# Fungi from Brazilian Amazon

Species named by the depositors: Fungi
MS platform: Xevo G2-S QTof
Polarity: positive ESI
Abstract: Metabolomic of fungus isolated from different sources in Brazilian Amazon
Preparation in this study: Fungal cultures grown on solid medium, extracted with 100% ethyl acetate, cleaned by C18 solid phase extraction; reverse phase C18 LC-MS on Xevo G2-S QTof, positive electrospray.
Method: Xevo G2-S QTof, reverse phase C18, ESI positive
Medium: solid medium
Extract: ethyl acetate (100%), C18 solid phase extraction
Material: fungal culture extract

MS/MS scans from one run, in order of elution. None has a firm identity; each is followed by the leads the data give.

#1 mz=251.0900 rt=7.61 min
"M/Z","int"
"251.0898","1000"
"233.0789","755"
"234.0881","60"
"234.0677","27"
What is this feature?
Best ion formula, uncertain: C13H15O5+. A better scan would help confirm this.
Peak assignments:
251.0898 precursor
233.0789 C13H13O4+
Structure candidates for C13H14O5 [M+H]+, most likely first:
Citrinin, CC1=C2C(=COC(C)C2C)C(O)=C(C(=O)O)C1=O 0.52
something else 0.48

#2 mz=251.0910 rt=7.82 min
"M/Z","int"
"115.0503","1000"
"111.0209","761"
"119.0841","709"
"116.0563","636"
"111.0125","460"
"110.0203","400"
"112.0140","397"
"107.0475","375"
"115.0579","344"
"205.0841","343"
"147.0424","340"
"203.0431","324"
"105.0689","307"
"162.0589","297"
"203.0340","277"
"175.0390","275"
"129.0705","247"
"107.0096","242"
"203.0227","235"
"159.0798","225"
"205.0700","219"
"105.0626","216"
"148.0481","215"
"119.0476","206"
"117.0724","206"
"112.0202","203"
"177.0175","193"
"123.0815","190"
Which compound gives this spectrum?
Likely formula C13H14O5 ([M+H]+, ion C13H15O5+). Some main peaks are unassigned, so the spectrum may be mixed.

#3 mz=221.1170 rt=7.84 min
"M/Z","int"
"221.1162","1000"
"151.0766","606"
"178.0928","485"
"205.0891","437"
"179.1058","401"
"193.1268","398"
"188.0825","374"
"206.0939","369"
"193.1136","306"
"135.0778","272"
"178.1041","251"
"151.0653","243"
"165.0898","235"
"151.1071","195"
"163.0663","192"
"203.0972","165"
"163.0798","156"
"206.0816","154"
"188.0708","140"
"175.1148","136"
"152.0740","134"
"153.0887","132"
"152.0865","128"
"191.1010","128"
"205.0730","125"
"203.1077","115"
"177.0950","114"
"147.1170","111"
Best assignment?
Best ion formula, uncertain: C13H17O3+. Some main peaks are unassigned, so the spectrum may be mixed.

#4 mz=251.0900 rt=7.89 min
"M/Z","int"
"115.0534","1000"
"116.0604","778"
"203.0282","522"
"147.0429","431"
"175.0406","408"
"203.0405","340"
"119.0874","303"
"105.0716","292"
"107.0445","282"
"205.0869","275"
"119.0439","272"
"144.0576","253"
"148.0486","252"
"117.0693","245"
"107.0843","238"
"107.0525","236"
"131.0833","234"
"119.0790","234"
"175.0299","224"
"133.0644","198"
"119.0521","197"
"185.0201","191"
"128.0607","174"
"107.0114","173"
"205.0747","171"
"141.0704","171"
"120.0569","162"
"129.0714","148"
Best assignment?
Composition C13H15O5+; not identified further. A better scan would help confirm this.
Peak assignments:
205.0869 C12H13O3+
175.0406 C10H7O3+
147.0429 C9H7O2+
141.0704 C11H9+
133.0644 C9H9O+
129.0714 C10H9+
119.0874 C9H11+
117.0693 C9H9+
115.0534 C9H7+
107.0843 C8H11+
105.0716 C8H9+
Structure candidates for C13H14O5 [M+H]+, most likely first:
Citrinin, CC1=C2C(=COC(C)C2C)C(O)=C(C(=O)O)C1=O 0.34
something else 0.66
